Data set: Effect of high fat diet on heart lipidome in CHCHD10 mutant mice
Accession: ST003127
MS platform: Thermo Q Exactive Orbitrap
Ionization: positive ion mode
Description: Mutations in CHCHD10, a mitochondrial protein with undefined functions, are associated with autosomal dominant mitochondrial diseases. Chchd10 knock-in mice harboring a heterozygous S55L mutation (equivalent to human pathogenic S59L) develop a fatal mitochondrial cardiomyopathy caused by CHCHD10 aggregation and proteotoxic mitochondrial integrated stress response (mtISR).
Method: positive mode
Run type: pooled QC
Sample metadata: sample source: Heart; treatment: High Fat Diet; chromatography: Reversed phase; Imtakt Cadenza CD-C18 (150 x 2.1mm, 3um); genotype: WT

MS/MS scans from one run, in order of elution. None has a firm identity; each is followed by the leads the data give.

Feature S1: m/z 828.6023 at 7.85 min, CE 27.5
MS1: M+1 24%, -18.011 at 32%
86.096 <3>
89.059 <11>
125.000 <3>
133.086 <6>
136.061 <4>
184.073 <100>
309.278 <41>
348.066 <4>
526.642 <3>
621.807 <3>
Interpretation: Low-mass fragments fit 133.086 C6H13O3+, 89.059 C4H9O2+.

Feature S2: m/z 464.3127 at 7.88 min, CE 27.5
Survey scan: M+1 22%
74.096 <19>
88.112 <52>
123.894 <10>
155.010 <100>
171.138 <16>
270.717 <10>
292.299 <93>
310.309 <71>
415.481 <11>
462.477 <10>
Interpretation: Likely the lipid LPE O-18:2 (C23H46NO6P, [M+H]+).
Assigned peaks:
- 310.309 C20H40NO+
- 292.299 C20H38N+
- 171.138 C10H19O2+
- 155.010 C3H8O5P+
- 88.112 C5H14N+
- 74.096 C4H12N+

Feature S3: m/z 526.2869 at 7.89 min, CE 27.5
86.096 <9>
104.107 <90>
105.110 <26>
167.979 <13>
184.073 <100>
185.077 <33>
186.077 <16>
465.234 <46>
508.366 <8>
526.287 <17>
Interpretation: Low-mass fragments fit 104.107 C5H14NO+, 86.096 C5H12N+. Possible markers: 104.107 (choline). The spectrum may be mixed.

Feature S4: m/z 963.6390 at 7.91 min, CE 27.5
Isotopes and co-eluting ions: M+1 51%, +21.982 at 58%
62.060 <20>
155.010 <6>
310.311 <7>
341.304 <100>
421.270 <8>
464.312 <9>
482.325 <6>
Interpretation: Best ion formula, uncertain: C46H97N2O14P2+.
Assigned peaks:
- 464.312 C23H47NO6P+
- 341.304 C21H41O3+
- 310.311 C20H40NO+
- 155.010 C3H8O5P+
- 62.060 C2H8NO+

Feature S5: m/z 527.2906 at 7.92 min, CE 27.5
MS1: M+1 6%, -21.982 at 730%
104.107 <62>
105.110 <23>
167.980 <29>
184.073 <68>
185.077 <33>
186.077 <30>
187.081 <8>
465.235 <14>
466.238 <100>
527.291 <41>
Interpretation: Low-mass fragments fit 104.107 C5H14NO+. Possible markers: 104.107 (choline).

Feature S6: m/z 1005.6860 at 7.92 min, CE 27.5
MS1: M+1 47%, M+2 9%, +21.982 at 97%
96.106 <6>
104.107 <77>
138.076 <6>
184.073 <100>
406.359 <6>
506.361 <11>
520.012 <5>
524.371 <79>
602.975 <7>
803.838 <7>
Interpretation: Low-mass fragments fit 104.107 C5H14NO+. Possible markers: 104.107 (choline).

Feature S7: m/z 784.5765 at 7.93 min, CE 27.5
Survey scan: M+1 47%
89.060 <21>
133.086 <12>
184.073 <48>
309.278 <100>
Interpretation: Low-mass fragments fit 133.086 C6H13O3+, 89.060 C4H9O2+. Possible markers: 89.060 (polyethylene glycol unit).

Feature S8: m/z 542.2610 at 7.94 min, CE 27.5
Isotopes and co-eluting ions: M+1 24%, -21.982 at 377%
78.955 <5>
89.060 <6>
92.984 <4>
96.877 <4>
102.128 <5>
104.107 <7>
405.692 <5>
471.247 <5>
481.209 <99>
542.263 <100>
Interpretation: Best ion formula, uncertain: C23H47KNNaO7P+. This ion alone may not settle the call.
Assigned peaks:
- 542.263 C23H47KNNaO7P+ precursor
- 481.209 C21H40KNaO6P+
- 104.107 C5H14NO+
- 102.128 C6H16N+
- 89.060 C4H9O2+

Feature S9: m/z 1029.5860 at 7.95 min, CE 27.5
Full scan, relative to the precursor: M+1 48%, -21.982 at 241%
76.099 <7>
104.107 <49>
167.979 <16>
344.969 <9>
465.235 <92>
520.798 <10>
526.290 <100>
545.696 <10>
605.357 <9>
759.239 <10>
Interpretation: Low-mass fragments fit 104.107 C5H14NO+. Possible markers: 104.107 (choline).

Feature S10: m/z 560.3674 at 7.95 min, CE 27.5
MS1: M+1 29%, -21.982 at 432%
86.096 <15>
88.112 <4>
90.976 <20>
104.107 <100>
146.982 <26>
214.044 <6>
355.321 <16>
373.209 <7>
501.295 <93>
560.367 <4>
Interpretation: Likely the lipid LPC 19:0 (C27H56NO7P, [M+Na]+).
Assigned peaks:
- 560.367 C27H56NNaO7P+ precursor
- 501.295 C24H47NaO7P+
- 355.321 C22H43O3+
- 146.982 C2H5NaO4P+
- 104.107 C5H14NO+
- 86.096 C5H12N+

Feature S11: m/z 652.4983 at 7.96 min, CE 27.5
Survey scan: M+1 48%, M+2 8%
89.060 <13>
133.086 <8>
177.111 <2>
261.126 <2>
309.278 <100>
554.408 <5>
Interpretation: [M+NH4]+ of C34H66O10; a weak lead is CCCCCCCCC=CCCCCCCCC(=O)OCCOCCOCCOCCOCCOCCOCCOCCO or something close to it.
Possible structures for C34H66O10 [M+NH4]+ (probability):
- 57% CCCCCCCCC=CCCCCCCCC(=O)OCCOCCOCCOCCOCCOCCOCCOCCO
- 43% other
Assigned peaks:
- 309.278 C20H37O2+

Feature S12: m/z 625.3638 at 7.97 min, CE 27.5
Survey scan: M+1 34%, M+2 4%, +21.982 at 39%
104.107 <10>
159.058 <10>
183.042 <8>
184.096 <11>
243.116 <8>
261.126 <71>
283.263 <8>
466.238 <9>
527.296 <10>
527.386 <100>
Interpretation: Neutral losses: H3PO4 to 527.386. Low-mass fragments fit 104.107 C5H14NO+.

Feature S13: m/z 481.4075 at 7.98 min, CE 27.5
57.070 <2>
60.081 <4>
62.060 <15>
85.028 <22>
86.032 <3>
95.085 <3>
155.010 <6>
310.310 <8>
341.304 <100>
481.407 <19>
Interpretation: Composition C29H54NO4+; not identified further. The selected precursor is its M+1 isotope peak.

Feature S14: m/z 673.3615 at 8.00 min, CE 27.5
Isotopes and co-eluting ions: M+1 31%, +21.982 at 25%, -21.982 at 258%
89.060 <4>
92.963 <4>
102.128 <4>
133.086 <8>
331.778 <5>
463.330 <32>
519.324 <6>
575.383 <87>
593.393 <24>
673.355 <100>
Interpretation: Neutral losses: H3PO4 to 575.383. Low-mass fragments fit 133.086 C6H13O3+.

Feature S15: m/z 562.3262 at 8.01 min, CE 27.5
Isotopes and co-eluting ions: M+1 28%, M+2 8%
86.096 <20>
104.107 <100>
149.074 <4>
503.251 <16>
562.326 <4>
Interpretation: A weak lead: LPC 18:0, C26H54NO7P, [M+K]+.
Assigned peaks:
- 562.326 C26H54KNO7P+ precursor
- 503.251 C23H45KO7P+
- 104.107 C5H14NO+
- 86.096 C5H12N+

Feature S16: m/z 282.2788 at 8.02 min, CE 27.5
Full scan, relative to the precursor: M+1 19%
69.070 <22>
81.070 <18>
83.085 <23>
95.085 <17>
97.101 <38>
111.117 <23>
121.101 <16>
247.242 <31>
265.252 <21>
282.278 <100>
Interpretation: A weak lead: FA 18:1 amide, C18H35NO, [M+H]+.
Assigned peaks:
- 282.278 C18H36NO+ precursor
- 265.252 C18H33O+
- 247.242 C18H31+
- 121.101 C9H13+
- 111.117 C8H15+
- 97.101 C7H13+
- 95.085 C7H11+
- 83.085 C6H11+
- 81.070 C6H9+
- 69.070 C5H9+

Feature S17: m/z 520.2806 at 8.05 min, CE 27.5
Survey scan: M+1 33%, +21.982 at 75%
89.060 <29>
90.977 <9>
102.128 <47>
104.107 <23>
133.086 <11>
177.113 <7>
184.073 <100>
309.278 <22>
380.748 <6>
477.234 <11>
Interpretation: Low-mass fragments fit 133.086 C6H13O3+, 104.107 C5H14NO+, 102.128 C6H16N+, 89.060 C4H9O2+. Possible markers: 104.107 (choline), 89.060 (polyethylene glycol unit).

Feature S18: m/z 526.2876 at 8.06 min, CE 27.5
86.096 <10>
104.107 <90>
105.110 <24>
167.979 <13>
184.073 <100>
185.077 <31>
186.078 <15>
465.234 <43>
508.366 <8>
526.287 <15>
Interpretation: Low-mass fragments fit 104.107 C5H14NO+, 86.096 C5H12N+. Possible markers: 104.107 (choline). The spectrum may be mixed.

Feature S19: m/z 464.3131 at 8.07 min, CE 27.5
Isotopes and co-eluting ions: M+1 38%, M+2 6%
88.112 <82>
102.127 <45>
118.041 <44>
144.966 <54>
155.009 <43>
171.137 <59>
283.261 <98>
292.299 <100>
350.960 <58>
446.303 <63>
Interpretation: Likely the lipid LPE O-18:2 (C23H46NO6P, [M+H]+). A better scan would help confirm this.
Assigned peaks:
- 446.303 C23H45NO5P+
- 292.299 C20H38N+
- 171.137 C10H19O2+
- 155.009 C3H8O5P+
- 102.127 C6H16N+
- 88.112 C5H14N+

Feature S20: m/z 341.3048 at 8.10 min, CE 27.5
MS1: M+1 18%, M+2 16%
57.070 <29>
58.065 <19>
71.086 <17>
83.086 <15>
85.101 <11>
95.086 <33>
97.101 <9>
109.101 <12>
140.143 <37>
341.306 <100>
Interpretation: Best ion formula, uncertain: C21H41O3+.
Assigned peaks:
- 341.306 C21H41O3+ precursor
- 109.101 C8H13+
- 97.101 C7H13+
- 95.086 C7H11+
- 85.101 C6H13+
- 83.086 C6H11+
- 71.086 C5H11+
- 57.070 C4H9+

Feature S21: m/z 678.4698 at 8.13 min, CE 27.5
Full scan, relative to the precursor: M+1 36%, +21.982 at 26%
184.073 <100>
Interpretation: A weak lead: PC 27:1;O, C35H68NO9P, [M+H]+. This ion alone may not settle the call.

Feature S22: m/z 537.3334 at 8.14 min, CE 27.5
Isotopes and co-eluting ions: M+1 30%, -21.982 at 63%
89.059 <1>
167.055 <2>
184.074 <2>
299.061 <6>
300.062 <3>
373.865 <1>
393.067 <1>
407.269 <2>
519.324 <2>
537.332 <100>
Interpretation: Neutral losses: H2O to 519.324. Low-mass fragments fit 89.059 C4H9O2+. Possible markers: 89.059 (polyethylene glycol unit).

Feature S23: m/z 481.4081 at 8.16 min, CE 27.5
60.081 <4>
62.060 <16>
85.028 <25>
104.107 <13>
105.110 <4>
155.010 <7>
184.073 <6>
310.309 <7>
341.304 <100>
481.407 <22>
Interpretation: Composition C29H54NO4+; not identified further. Likely class: Fatty Acyls. The selected precursor is its M+1 isotope peak.

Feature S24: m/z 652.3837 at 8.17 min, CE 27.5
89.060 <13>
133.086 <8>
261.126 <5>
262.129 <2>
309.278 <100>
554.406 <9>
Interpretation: Low-mass fragments fit 133.086 C6H13O3+, 89.060 C4H9O2+. The spectrum may be mixed.

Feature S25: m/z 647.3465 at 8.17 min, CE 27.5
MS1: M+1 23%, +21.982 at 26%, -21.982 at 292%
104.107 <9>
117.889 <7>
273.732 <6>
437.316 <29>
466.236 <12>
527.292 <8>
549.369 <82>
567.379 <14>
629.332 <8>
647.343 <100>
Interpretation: Neutral losses: H3PO4 to 549.369. Low-mass fragments fit 104.107 C5H14NO+.

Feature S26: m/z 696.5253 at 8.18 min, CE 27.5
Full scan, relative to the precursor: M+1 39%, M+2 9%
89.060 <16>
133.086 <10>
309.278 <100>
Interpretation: [M+NH4]+ of C36H70O11; a weak lead is CCCCCCCCC=CCCCCCCCC(=O)OCCOCCOCCOCCOCCOCCOCCOCCOCCO or something close to it.
Possible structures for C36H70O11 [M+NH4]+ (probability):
- 65% CCCCCCCCC=CCCCCCCCC(=O)OCCOCCOCCOCCOCCOCCOCCOCCOCCO
- 35% other
Assigned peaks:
- 309.278 C20H37O2+
- 133.086 C6H13O3+
- 89.060 C4H9O2+

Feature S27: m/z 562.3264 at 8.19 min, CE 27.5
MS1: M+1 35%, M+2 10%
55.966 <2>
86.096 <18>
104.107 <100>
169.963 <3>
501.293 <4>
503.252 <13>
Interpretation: A weak lead: LPC 18:0, C26H54NO7P, [M+K]+.
Assigned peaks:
- 503.252 C23H45KO7P+
- 104.107 C5H14NO+
- 86.096 C5H12N+

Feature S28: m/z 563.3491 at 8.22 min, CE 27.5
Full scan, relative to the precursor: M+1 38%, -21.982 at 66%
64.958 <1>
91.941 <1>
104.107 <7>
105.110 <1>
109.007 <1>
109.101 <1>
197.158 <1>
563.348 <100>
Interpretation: Low-mass fragments fit 109.101 C8H13+, 104.107 C5H14NO+. Possible markers: 104.107 (choline).

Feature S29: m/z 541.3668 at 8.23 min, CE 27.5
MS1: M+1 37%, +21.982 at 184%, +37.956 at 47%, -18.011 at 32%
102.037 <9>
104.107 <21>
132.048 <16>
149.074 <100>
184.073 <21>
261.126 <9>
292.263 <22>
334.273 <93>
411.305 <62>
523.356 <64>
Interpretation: Likely formula C29H52N2O5S ([M+H]+, ion C29H53N2O5S+). A better scan would help confirm this.
Assigned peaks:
- 523.356 C29H51N2O4S+
- 411.305 C23H43N2O2S+
- 334.273 C21H36NO2+
- 292.263 C19H34NO+
- 261.126 C11H21N2O3S+
- 149.074 C5H13N2OS+
- 132.048 C5H10NOS+
- 104.107 C5H14NO+
- 102.037 C4H8NS+

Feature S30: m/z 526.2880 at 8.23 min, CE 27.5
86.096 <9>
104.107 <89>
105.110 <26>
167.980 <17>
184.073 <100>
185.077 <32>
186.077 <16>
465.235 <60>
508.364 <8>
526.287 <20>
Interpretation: Low-mass fragments fit 104.107 C5H14NO+, 86.096 C5H12N+. Possible markers: 104.107 (choline). The spectrum may be mixed.

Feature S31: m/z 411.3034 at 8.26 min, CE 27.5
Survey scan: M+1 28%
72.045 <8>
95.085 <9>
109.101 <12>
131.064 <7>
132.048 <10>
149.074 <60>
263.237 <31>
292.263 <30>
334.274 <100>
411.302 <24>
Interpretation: Low-mass fragments fit 109.101 C8H13+, 95.085 C7H11+, 72.045 C3H6NO+. Tentative formulas, best first: C23H43N2O2S+ (85% of fragment height).

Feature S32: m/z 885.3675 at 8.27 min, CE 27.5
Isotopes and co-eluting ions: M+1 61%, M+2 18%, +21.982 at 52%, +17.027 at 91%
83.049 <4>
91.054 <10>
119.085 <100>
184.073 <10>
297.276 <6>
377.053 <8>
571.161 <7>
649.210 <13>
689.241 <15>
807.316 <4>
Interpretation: [M+H]+ of C53H58O8P2; best candidate, uncertain: CC(C)(c1ccccc1)c1ccc(OP2(=O)OCC3(CO2)COP(=O)(Oc2ccc(C(C)(C)c4ccccc4)cc2C(C)(C)c2ccccc2)OC3)c(C(C)(C)c2ccccc2)c1. A better scan would help confirm this.
Possible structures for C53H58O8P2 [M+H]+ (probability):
- 52% CC(C)(c1ccccc1)c1ccc(OP2(=O)OCC3(CO2)COP(=O)(Oc2ccc(C(C)(C)c4ccccc4)cc2C(C)(C)c2ccccc2)OC3)c(C(C)(C)c2ccccc2)c1
- 48% other
Assigned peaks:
- 689.241 C38H43O8P2+
- 649.210 C35H39O8P2+
- 571.161 C36H29O3P2+
- 119.085 C9H11+
- 91.054 C7H7+
- 83.049 C5H7O+

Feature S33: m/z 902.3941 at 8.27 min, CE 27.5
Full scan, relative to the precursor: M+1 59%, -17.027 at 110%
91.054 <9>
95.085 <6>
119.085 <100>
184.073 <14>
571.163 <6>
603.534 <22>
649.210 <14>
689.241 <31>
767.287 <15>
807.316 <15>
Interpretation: Best ion formula, uncertain: C53H62NO8P2+. This ion alone may not settle the call.
Assigned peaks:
- 767.287 C44H49O8P2+
- 689.241 C38H43O8P2+
- 649.210 C35H39O8P2+
- 571.163 C29H33O8P2+
- 119.085 C9H11+
- 95.085 C7H11+
- 91.054 C7H7+

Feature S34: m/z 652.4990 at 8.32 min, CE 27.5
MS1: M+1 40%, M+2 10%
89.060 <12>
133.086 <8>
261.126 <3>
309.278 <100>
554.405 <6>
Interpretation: [M+NH4]+ of C34H66O10; a weak lead is CCCCCCCCC=CCCCCCCCC(=O)OCCOCCOCCOCCOCCOCCOCCOCCO or something close to it.
Possible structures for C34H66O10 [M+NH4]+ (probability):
- 57% CCCCCCCCC=CCCCCCCCC(=O)OCCOCCOCCOCCOCCOCCOCCOCCO
- 43% other
Assigned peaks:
- 554.405 C31H56NO7+
- 309.278 C20H37O2+
